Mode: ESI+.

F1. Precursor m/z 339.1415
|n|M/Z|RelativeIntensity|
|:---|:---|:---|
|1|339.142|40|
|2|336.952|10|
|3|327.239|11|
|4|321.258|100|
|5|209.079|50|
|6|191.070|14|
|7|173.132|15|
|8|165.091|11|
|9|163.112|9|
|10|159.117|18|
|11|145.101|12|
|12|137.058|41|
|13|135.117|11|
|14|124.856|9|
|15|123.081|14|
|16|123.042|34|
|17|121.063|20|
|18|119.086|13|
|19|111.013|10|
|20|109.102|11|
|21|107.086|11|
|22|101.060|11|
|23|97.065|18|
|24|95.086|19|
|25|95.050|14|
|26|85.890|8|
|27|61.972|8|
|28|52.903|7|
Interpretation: Likely formula C15H24O7 ([M+Na]+, ion C15H24NaO7+). This ion alone may not settle the call. Estimated probability 0.74. It comes off at 294 s.
Fragment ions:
339.142 = C15H24NaO7+ precursor
209.079 = C9H14NaO4+
173.132 = C13H17+
165.091 = C10H13O2+
163.112 = C11H15O+
159.117 = C12H15+
145.101 = C11H13+
137.058 = C6H10NaO2+
135.117 = C10H15+
123.081 = C8H11O+
123.042 = C5H8NaO2+
121.063 = C6H10NaO+
119.086 = C9H11+
109.102 = C8H13+
107.086 = C8H11+
101.060 = C5H9O2+
97.065 = C6H9O+
95.086 = C7H11+
95.050 = C6H7O+

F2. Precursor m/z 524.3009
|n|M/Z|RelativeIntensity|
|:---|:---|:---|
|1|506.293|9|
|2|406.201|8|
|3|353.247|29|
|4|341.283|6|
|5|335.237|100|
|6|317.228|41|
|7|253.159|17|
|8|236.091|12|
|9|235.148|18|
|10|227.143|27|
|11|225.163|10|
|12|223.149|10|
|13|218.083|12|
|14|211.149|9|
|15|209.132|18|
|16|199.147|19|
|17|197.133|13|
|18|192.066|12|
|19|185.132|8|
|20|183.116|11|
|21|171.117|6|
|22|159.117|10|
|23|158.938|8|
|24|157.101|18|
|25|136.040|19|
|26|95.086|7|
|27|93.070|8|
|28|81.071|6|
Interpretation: Tentative composition C31H42NO6+. Estimated probability 0.77. It comes off at 292 s.
Fragment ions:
335.237 = C24H31O+
317.228 = C24H29+
253.159 = C18H21O+
235.148 = C18H19+
227.143 = C16H19O+
225.163 = C17H21+
223.149 = C17H19+
211.149 = C16H19+
209.132 = C16H17+
197.133 = C15H17+
192.066 = C10H10NO3+
185.132 = C14H17+
183.116 = C14H15+
171.117 = C13H15+
159.117 = C12H15+
157.101 = C12H13+
136.040 = C7H6NO2+
95.086 = C7H11+
93.070 = C7H9+
81.071 = C6H9+

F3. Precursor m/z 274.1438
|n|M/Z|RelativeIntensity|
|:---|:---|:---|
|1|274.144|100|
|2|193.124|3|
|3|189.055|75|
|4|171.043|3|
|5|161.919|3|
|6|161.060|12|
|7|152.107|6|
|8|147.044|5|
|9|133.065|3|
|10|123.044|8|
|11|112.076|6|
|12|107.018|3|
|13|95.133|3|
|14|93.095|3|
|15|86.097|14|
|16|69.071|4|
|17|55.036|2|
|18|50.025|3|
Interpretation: Tentatively O=C(C=CC=Cc1ccc(O)c(O)c1)N1CCCCC1 (C16H19NO3, [M+H]+). Estimated probability 0.65. It comes off at 243 s.
Fragment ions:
274.144 = C16H20NO3+ precursor
189.055 = C11H9O3+ (loss of C5H11N)
161.060 = C10H9O2+
152.107 = C9H14NO+
147.044 = C9H7O2+
133.065 = C9H9O+
123.044 = C7H7O2+
112.076 = C6H10NO+
86.097 = C5H12N+
69.071 = C5H9+
Candidates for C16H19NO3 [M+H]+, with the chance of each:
O=C(C=CC=Cc1ccc(O)c(O)c1)N1CCCCC1 (65%)
none of these (35%)

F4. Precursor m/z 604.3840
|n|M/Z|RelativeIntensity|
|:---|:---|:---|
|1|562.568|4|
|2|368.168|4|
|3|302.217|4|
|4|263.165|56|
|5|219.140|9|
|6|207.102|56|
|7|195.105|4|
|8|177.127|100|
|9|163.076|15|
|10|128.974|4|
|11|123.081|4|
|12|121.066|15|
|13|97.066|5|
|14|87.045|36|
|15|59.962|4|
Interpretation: [M+NH4]+ of C34H50O8, probably Cc1cc(CCC(=O)OCCOCCOCCOC(=O)CCc2cc(C)c(O)c(C(C)(C)C)c2)cc(C(C)(C)C)c1O. Class: Benzene and substituted derivatives. Estimated probability 0.84. It comes off at 431 s.
Fragment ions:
263.165 = C16H23O3+ (piece *CCOC(=O)CCc1cc(C)c(O)c(C(C)(C)C)c1)
207.102 = C12H15O3+
177.127 = C12H17O+ (piece *Cc1cc(C)c(O)c(C(C)(C)C)c1)
163.076 = C10H11O2+
123.081 = C8H11O+
121.066 = C8H9O+
97.066 = C6H9O+
87.045 = C4H7O2+
Candidates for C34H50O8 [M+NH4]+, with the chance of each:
Cc1cc(CCC(=O)OCCOCCOCCOC(=O)CCc2cc(C)c(O)c(C(C)(C)C)c2)cc(C(C)(C)C)c1O (84%)
none of these (16%)

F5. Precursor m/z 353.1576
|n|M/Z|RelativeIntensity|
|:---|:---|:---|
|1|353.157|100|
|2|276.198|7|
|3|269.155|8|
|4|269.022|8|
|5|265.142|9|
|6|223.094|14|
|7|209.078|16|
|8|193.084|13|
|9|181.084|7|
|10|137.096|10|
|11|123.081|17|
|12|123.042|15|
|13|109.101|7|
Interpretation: Tentative composition C16H26NaO7+. This spectrum alone may not be enough to confirm it. Estimated probability 0.57. It comes off at 290 s.
Fragment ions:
353.157 = C16H26NaO7+ precursor
265.142 = C13H22NaO4+ (loss of C3H4O3)
223.094 = C10H16NaO4+
209.078 = C9H14NaO4+
193.084 = C9H14NaO3+
181.084 = C8H14NaO3+
137.096 = C9H13O+
123.081 = C8H11O+
123.042 = C5H8NaO2+
109.101 = C8H13+

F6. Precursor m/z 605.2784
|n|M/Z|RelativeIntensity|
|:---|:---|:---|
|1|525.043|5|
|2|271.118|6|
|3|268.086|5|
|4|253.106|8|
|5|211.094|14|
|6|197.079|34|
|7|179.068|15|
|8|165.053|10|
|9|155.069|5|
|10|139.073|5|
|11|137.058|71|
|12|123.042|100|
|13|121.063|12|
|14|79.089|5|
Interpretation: Tentative formulas, best first: C26H46NaO14+ (92% of fragment height). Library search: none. It comes off at 326 s.

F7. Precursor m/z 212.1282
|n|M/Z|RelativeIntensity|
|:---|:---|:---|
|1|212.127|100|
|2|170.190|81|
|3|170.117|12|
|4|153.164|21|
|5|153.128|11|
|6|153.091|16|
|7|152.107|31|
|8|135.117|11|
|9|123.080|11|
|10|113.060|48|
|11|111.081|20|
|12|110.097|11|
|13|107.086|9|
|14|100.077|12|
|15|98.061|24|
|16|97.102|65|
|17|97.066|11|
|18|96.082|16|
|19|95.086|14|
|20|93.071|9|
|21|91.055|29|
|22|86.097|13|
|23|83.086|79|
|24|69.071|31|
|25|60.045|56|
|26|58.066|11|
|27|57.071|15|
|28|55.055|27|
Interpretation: Tentative composition C11H18NO3+. This spectrum alone may not be enough to confirm it. Estimated probability 0.83. It comes off at 706 s.
Fragment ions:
212.127 = C11H18NO3+ precursor
170.117 = C9H16NO2+ (loss of C2H2O)
153.128 = C10H17O+ (loss of CHNO2)
153.091 = C9H13O2+ (loss of C2H5NO)
152.107 = C9H14NO+ (loss of C2H4O2)
135.117 = C10H15+ (loss of CH3NO3)
123.080 = C8H11O+ (loss of C3H7NO2)
113.060 = C6H9O2+ (loss of C5H9NO)
111.081 = C7H11O+
110.097 = C7H12N+
107.086 = C8H11+
100.077 = C5H10NO+
98.061 = C5H8NO+
97.102 = C7H13+
97.066 = C6H9O+
96.082 = C6H10N+
95.086 = C7H11+
93.071 = C7H9+
91.055 = C7H7+
86.097 = C5H12N+
83.086 = C6H11+
69.071 = C5H9+
60.045 = C2H6NO+
58.066 = C3H8N+
57.071 = C4H9+
55.055 = C4H7+

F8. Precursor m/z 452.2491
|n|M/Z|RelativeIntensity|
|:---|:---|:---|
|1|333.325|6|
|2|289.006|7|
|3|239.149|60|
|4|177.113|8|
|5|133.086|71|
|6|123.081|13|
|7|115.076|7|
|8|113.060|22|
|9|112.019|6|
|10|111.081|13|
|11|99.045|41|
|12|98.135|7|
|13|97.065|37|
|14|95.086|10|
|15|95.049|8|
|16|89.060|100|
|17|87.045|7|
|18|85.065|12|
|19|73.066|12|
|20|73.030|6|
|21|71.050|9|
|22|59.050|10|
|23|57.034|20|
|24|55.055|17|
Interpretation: By mass alone: 133.086 C6H13O3+, 123.081 C8H11O+, 115.076 C6H11O2+, 113.060 C6H9O2+, 111.081 C7H11O+, 97.065 C6H9O+, 95.049 C6H7O+, 89.060 C4H9O2+, 85.065 C5H9O+. Commonly read as 133.086 (polyethylene glycol unit), 89.060 (polyethylene glycol unit), though other structures fit. No formula scored well. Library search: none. It comes off at 461 s.

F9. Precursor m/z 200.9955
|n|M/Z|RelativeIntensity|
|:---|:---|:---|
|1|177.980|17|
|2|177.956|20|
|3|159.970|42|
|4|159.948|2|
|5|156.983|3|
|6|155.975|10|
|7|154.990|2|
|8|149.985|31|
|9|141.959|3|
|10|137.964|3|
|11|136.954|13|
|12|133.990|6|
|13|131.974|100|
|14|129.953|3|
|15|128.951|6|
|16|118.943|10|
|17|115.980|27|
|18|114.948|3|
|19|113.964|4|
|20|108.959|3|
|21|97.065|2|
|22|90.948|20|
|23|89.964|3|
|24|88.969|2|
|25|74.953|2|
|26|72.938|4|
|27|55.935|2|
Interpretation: Reads as inorganic or metal-containing ion. Estimated probability 0.80. It comes off at 721 s.

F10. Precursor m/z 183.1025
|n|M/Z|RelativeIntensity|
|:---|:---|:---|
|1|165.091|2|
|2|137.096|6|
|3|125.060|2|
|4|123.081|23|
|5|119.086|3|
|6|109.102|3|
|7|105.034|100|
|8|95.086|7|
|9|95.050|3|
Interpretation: Likely formula C10H14O3 ([M+H]+, ion C10H15O3+). Estimated probability 0.75. It comes off at 342 s.
Fragment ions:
137.096 = C9H13O+ (loss of CH2O2)
123.081 = C8H11O+ (loss of C2H4O2)
105.034 = C7H5O+ (loss of C3H10O2)
95.086 = C7H11+ (loss of C3H4O3)

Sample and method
Organism: Homo sapiens
MS platform: Q Exactive
Preparation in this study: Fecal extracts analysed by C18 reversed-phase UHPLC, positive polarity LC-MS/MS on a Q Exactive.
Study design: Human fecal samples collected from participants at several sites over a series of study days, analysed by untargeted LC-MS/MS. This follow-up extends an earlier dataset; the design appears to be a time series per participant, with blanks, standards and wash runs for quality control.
Run details: method: C18 RP-UHPLC, positive LC-MS/MS, Q Exactive; material: feces; time: day 03
Data set: SEED - Hyperbaric Follow-Up Nov 2020
Accession: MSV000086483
